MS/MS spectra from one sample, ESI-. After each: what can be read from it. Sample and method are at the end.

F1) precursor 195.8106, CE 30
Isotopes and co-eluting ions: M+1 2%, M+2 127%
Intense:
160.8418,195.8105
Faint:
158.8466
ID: Reads as inorganic or metal-containing ion. Eluted at 5.5 min.

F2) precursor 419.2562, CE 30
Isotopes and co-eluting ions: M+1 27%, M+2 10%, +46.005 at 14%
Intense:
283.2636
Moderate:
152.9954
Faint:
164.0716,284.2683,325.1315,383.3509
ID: [M-H]- of C21H41O6P; a weak lead is CPA(18:0/0:0), CCCCCCCCCCCCCCCCCC(=O)OCC1COP(=O)(O)O1 or something close to it. Eluted at 5.6 min.
Ranked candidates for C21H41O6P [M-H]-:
CPA(18:0/0:0), CCCCCCCCCCCCCCCCCC(=O)OCC1COP(=O)(O)O1: 0.59
none of these: 0.41

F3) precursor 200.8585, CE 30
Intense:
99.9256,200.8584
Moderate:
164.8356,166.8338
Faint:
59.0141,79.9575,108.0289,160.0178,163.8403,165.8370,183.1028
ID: Reads as inorganic or metal-containing ion. Eluted at 5.6 min.

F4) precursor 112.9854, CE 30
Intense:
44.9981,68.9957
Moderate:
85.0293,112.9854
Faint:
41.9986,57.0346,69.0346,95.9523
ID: Ion formula C2F3O2-; adduct and structure open. Some main peaks are unassigned, so the spectrum may be mixed. Eluted at 5.6 min.

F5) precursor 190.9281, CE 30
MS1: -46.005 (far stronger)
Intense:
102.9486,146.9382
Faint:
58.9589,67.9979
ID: Reads as inorganic or metal-containing ion. Eluted at 5.6 min.

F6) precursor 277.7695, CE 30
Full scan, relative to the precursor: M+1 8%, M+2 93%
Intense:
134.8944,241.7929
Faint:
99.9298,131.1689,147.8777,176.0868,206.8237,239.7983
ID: Reads as inorganic or metal-containing ion. Eluted at 5.6 min.

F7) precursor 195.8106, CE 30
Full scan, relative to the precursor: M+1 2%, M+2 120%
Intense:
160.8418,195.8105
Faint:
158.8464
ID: Reads as inorganic or metal-containing ion. This scan alone may not settle the call. Eluted at 5.6 min.

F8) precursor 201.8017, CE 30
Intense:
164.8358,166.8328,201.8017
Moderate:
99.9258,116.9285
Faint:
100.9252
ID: Reads as inorganic or metal-containing ion. Eluted at 5.6 min.

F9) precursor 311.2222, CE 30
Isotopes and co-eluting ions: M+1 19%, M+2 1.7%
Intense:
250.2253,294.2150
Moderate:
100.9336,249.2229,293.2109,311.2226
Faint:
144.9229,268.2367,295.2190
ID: Ion C18H31O4-, likely [M-H]- of C18H32O4; structure open. Some main peaks are unassigned, so the spectrum may be mixed. Eluted at 5.6 min.

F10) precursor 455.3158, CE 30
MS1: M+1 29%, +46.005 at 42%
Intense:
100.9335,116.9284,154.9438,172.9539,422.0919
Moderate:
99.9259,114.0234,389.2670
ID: Best ion formula, uncertain: C29H43O4-. Some main peaks are unassigned, so the spectrum may be mixed. Eluted at 5.6 min.

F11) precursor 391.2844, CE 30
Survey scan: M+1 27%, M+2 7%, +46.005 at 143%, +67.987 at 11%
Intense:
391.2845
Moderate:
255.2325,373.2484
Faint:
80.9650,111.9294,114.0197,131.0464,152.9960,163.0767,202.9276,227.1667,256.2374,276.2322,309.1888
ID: Best ion formula, uncertain: C24H39O4-. May be an in-source fragment. Eluted at 5.6 min.

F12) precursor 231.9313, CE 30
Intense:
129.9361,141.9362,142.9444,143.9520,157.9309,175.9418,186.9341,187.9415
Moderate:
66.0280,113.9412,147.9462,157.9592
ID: Reads as inorganic or metal-containing ion. Eluted at 5.6 min.

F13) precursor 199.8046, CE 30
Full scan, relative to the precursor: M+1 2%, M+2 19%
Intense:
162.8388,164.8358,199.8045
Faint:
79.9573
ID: Reads as inorganic or metal-containing ion. This scan alone may not settle the call. Eluted at 5.6 min.

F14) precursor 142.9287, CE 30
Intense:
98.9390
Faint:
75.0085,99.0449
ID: Reads as inorganic or metal-containing ion. Eluted at 5.6 min.

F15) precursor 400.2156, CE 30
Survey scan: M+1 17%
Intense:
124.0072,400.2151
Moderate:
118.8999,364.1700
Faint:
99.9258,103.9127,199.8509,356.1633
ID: Tentative formulas, best first: C20H34NO5S- (38% of fragment height). Eluted at 5.6 min.

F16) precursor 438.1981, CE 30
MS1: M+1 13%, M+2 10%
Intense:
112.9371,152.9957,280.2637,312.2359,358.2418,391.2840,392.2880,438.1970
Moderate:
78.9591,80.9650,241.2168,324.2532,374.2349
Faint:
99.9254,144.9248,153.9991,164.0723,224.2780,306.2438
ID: Tentative formulas, best first: C19H36NO6S2- (54% of fragment height). Neutral losses: SO3 to 358.2418. Eluted at 5.6 min.

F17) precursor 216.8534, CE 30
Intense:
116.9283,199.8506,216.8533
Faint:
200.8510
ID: Reads as inorganic or metal-containing ion. Eluted at 5.6 min.

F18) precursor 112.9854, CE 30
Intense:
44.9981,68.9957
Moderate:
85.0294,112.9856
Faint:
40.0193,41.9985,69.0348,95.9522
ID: Ion formula C2F3O2-; adduct and structure open. Some main peaks are unassigned, so the spectrum may be mixed. Eluted at 5.6 min.

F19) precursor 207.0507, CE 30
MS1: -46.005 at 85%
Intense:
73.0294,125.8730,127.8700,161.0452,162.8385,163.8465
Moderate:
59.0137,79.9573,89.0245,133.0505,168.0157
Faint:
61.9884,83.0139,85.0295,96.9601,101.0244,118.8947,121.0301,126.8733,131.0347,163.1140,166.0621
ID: Ion formula C7H11O7-; adduct and structure open. Some main peaks are unassigned, so the spectrum may be mixed. Eluted at 5.6 min.

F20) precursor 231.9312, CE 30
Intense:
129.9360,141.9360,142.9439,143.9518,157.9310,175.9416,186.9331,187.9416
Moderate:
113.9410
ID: Reads as inorganic or metal-containing ion. Eluted at 5.6 min.

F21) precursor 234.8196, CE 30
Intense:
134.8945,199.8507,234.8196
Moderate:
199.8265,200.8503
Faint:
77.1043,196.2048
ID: Reads as inorganic or metal-containing ion. Eluted at 5.6 min.

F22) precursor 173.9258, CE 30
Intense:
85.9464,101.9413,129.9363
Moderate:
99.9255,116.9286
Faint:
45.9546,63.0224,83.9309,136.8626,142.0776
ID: Reads as inorganic or metal-containing ion. Eluted at 5.6 min.

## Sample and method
Source: Mus musculus
Instrument: Thermo Orbitrap Exploris 120
Dose: 0 mg/kg
Strain: C57BL/6J
Time: 8 weeks
Treatment: saline control (gavage)
Extract: 80% methanol-water
Material: ileal contents
Study: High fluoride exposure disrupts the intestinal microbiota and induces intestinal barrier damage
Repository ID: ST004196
